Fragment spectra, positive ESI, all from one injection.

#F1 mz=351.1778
[80.948,39]
[90.977,29]
[97.065,28] "C6H9O+"
[99.044,29] "C5H7O2+"
[109.065,30] "C7H9O+"
[111.081,28] "C7H11O+"
[121.063,21] "C6H10NaO+"
[123.041,53] "C5H8NaO2+"
[123.080,84]
[137.096,22]
[139.076,21] "C8H11O2+"
[153.091,19] "C9H13O2+ (C8H15NaO4 lost)"
[163.074,27] "C8H12NaO2+ (C9H16O4 lost)"
[179.069,38] "C8H12NaO3+ (C9H16O3 lost)"
[181.085,25] "C8H14NaO3+ (C9H14O3 lost)"
[182.912,20]
[193.085,28] "C9H14NaO3+ (C8H14O3 lost)"
[221.116,19] "C11H18NaO3+ (C6H10O3 lost)"
[233.116,22] "C12H18NaO3+ (C5H10O3 lost)"
[237.111,33]
[251.127,24] "C12H20NaO4+ (C5H8O2 lost)"
[253.105,20] "C11H18NaO5+ (C6H10O lost)"
[291.124,20]
[291.158,86] "C15H24NaO4+ (C2H4O2 lost)"
[293.103,20]
[293.136,161] "C14H22NaO5+ (C3H6O lost)"
[333.169,45] "C17H26NaO5+ (H2O lost)"
[351.179,999] "C17H28NaO6+ (precursor)"
Assignment: Best ion formula, uncertain: C17H28NaO6+. Eluted at 383 s.

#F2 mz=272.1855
[93.070,260] "C7H9+ (C7H17NO4 lost)"
[97.065,139] "C6H9O+ (C8H17NO3 lost)"
[107.086,143] "C8H11+ (C6H15NO4 lost)"
[109.065,409] "C7H9O+ (C7H17NO3 lost)"
[111.081,148] "C7H11O+ (C7H15NO3 lost)"
[113.060,212] "C6H9O2+ (C8H17NO2 lost)"
[121.101,152]
[123.081,548]
[125.096,129] "C8H13O+ (C6H13NO3 lost)"
[135.081,453] "C9H11O+ (C5H15NO3 lost)"
[137.096,159]
[149.096,120] "C10H13O+ (C4H13NO3 lost)"
[151.075,603]
[153.091,121] "C9H13O2+ (C5H13NO2 lost)"
[167.107,266] "C10H15O2+ (C4H11NO2 lost)"
[169.086,243] "C9H13O3+ (C5H13NO lost)"
[177.091,173] "C11H13O2+ (C3H13NO2 lost)"
[179.070,324]
[179.107,216] "C11H15O2+ (C3H11NO2 lost)"
[197.081,999]
[209.117,475] "C12H17O3+ (C2H9NO lost)"
[219.103,141]
[219.138,314] "C14H19O2+ (2 H2O + NH3 lost)"
[231.060,758]
[237.112,194]
[237.148,311] "C14H21O3+ (H2O + NH3 lost)"
[255.123,574]
[255.159,153] "C14H23O4+ (NH3 lost)"
Assignment: Ion C14H26NO4+, likely [M+NH4]+ of C14H22O4; structure open. Eluted at 383 s.

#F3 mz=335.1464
[97.065,51] "C6H9O+"
[98.069,22]
[99.045,26] "C5H7O2+"
[101.060,19] "C5H9O2+"
[107.086,21] "C8H11+"
[109.065,23] "C7H9O+"
[111.006,24] "C3H4NaO3+"
[111.081,21] "C7H11O+"
[113.060,28] "C6H9O2+"
[121.101,20]
[123.081,79]
[124.953,52]
[135.081,20] "C9H11O+"
[137.096,21]
[142.963,24]
[151.075,20] "C9H11O2+ (C7H13NaO4 lost)"
[179.106,20] "C11H15O2+ (C5H9NaO4 lost)"
[191.070,21]
[247.130,165] "C13H20NaO3+ (C3H4O3 lost)"
[261.108,31]
[275.125,70] "C14H20NaO4+ (C2H4O2 lost)"
[277.106,29] "C13H18NaO5+ (C3H6O lost)"
[277.142,128] "C14H22NaO4+ (C2H2O2 lost)"
[289.142,58] "C15H22NaO4+ (CH2O2 lost)"
[294.034,23]
[317.137,74] "C16H22NaO5+ (H2O lost)"
[317.174,40]
[335.146,999] "C16H24NaO6+ (precursor)"
Assignment: Best ion formula, uncertain: C16H24NaO6+. Eluted at 384 s.

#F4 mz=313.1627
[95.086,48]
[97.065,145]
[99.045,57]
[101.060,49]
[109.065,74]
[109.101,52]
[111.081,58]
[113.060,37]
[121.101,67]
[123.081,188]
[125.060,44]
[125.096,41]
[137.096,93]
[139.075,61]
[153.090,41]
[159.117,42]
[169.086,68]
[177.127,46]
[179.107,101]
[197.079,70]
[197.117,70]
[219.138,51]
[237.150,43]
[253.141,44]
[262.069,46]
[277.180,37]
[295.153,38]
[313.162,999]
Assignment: Mass differences fit H2O to 295.153, C2H4O2 to 253.141. Ranked ion formulas (unconfirmed): C16H25O6+ (87% of fragment height); C14H26NaO6+ (96% of fragment height). If right, neutral C16H24O6, [M+H]+. If C16H25O6+: assigned ions: 295.153 C16H23O5+, 237.150 C14H21O3+, 219.138 C14H19O2+, 197.117 C11H17O3+, 179.107 C11H15O2+, 177.127 C12H17O+, 169.086 C9H13O3+, 159.117 C12H15+, 139.075 C8H11O2+, 125.096 C8H13O+, 125.060 C7H9O2+, 113.060 C6H9O2+, 111.081 C7H11O+, 109.101 C8H13+, 109.065 C7H9O+, 101.060 C5H9O2+, 99.045 C5H7O2+, 97.065 C6H9O+, 95.086 C7H11+. Eluted at 384 s.

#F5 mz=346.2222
[93.070,204] "C7H9+"
[95.086,177] "C7H11+"
[97.065,988] "C6H9O+"
[99.045,307] "C5H7O2+"
[101.060,198] "C5H9O2+"
[107.086,191] "C8H11+"
[109.065,315] "C7H9O+"
[109.101,163] "C8H13+"
[111.081,670] "C7H11O+"
[113.060,486] "C6H9O2+"
[121.101,268]
[123.081,999]
[125.096,150] "C8H13O+"
[127.076,138] "C7H11O2+"
[133.101,198] "C10H13+"
[137.097,189]
[139.075,361] "C8H11O2+"
[141.072,195]
[141.091,295] "C8H13O2+"
[151.112,173] "C10H15O+ (C7H17NO5 lost)"
[153.091,473] "C9H13O2+ (C8H19NO4 lost)"
[161.132,161] "C12H17+ (C5H15NO6 lost)"
[169.086,575] "C9H13O3+ (C8H19NO3 lost)"
[171.102,144] "C9H15O3+ (C8H17NO3 lost)"
[175.112,142] "C12H15O+ (C5H17NO5 lost)"
[181.122,147] "C11H17O2+ (C6H15NO4 lost)"
[283.154,205] "C15H23O5+ (C2H9NO lost)"
[311.185,190] "C17H27O5+ (H2O + NH3 lost)"
Assignment: Ion C17H32NO6+, likely [M+NH4]+ of C17H28O6; structure open. Eluted at 387 s.

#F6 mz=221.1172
[81.070,70] "C6H9+ (C7H8O3 lost)"
[85.029,74] "C4H5O2+ (C9H12O lost)"
[90.977,999]
[95.086,64] "C7H11+ (C6H6O3 lost)"
[105.070,123] "C8H9+ (C5H8O3 lost)"
[107.086,80] "C8H11+ (C5H6O3 lost)"
[109.065,665] "C7H9O+ (C6H8O2 lost)"
[109.101,64] "C8H13+ (C5H4O3 lost)"
[119.086,124] "C9H11+ (C4H6O3 lost)"
[121.101,212]
[123.081,653]
[123.117,89] "C9H15+ (C4H2O3 lost)"
[133.101,205] "C10H13+ (C3H4O3 lost)"
[135.080,62] "C9H11O+ (C4H6O2 lost)"
[137.060,70] "C8H9O2+ (C5H8O lost)"
[137.096,91]
[145.101,79] "C11H13+ (C2H4O3 lost)"
[151.112,82] "C10H15O+ (C3H2O2 lost)"
[161.096,501] "C11H13O+ (C2H4O2 lost)"
[161.132,115]
[163.075,73] "C10H11O2+ (C3H6O lost)"
[163.112,515] "C11H15O+ (C2H2O2 lost)"
[165.055,74] "C9H9O3+ (C4H8 lost)"
[175.112,127] "C12H15O+ (CH2O2 lost)"
[179.107,851] "C11H15O2+ (C2H2O lost)"
[203.106,213] "C13H15O2+ (H2O lost)"
[203.143,116]
[221.117,345] "C13H17O3+ (precursor)"
Assignment: Ion formula C13H17O3+; adduct and structure open. Eluted at 387 s.

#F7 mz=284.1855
[95.086,115] "C7H11+ (C8H15NO4 lost)"
[97.065,155] "C6H9O+ (C9H17NO3 lost)"
[109.065,269] "C7H9O+ (C8H17NO3 lost)"
[111.044,227] "C6H7O2+ (C9H19NO2 lost)"
[121.102,96]
[123.080,229]
[137.097,126]
[139.075,170] "C8H11O2+ (C7H15NO2 lost)"
[161.096,245]
[163.075,258]
[165.091,134] "C10H13O2+ (C5H13NO2 lost)"
[175.075,133]
[175.112,210] "C12H15O+ (C3H11NO3 lost)"
[179.107,300] "C11H15O2+ (C4H11NO2 lost)"
[181.086,134] "C10H13O3+ (C5H13NO lost)"
[189.092,106] "C12H13O2+ (C3H13NO2 lost)"
[193.087,166]
[203.107,656] "C13H15O2+ (C2H11NO2 lost)"
[207.102,228] "C12H15O3+ (C3H11NO lost)"
[209.117,118] "C12H17O3+ (C3H9NO lost)"
[221.117,850] "C13H17O3+ (C2H9NO lost)"
[231.101,236]
[239.128,135] "C13H19O4+ (C2H7N lost)"
[249.112,999]
[249.149,218] "C15H21O3+ (H2O + NH3 lost)"
[261.064,153]
[267.123,638]
[284.188,127] "C15H26NO4+ (precursor)"
Assignment: Ion C15H26NO4+, likely [M+NH4]+ of C15H22O4; structure open. Eluted at 387 s.

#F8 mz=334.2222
[79.055,103] "C6H7+"
[95.086,402] "C7H11+"
[97.065,999] "C6H9O+"
[99.045,259] "C5H7O2+"
[101.060,222] "C5H9O2+"
[107.086,112] "C8H11+"
[109.065,146] "C7H9O+"
[109.101,228] "C8H13+"
[111.081,175] "C7H11O+"
[113.060,492] "C6H9O2+"
[115.076,205] "C6H11O2+"
[117.055,99] "C5H9O3+"
[123.081,416]
[124.952,250]
[125.060,89] "C7H9O2+"
[135.117,133] "C10H15+ (C6H17NO6 lost)"
[137.096,348]
[139.112,91] "C9H15O+ (C7H17NO5 lost)"
[142.963,172]
[153.091,118] "C9H13O2+ (C7H19NO4 lost)"
[155.107,267] "C9H15O2+ (C7H17NO4 lost)"
[157.086,113] "C8H13O3+ (C8H19NO3 lost)"
[181.123,151] "C11H17O2+ (C5H15NO4 lost)"
[197.117,333]
[288.121,108]
[293.031,124]
[293.137,421]
[311.042,91]
Assignment: Best ion formula, uncertain: C16H32NO6+. Eluted at 389 s.

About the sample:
Acquired on: Q Exactive
Method: IODA acquisition, positive mode
Run type: blank
Project: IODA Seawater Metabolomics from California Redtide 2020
